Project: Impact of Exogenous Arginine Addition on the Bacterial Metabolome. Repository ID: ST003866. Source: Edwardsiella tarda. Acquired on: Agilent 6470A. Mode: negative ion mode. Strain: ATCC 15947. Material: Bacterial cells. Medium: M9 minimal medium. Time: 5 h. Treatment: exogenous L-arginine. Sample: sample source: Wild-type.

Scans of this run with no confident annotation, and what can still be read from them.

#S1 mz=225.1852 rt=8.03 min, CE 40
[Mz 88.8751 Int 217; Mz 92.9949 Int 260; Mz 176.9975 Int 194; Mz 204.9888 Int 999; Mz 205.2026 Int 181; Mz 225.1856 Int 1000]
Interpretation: Best ion formula, uncertain: C14H25O2-. A better scan would help confirm this. The spectrum may be mixed.

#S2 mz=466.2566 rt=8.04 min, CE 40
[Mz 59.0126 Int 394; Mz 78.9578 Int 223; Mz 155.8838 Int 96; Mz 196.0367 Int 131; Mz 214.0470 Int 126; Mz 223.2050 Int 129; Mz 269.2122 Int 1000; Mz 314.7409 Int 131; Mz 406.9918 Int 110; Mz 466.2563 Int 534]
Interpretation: A weak lead: PE 16:0, C21H42NO8P, [M-H]-.
Assigned peaks: m/z 466.2563 precursor; m/z 269.2122 C16H29O3- (loss of C5H12NO5P); m/z 223.2050 C15H27O-; m/z 214.0470 C5H13NO6P-; m/z 196.0367 C5H11NO5P-; m/z 78.9578 O3P-; m/z 59.0126 C2H3O2-

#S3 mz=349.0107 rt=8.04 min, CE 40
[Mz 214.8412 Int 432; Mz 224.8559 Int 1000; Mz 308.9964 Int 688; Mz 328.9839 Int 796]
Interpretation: Reads as inorganic or metal-containing ion. The spectrum may be mixed.
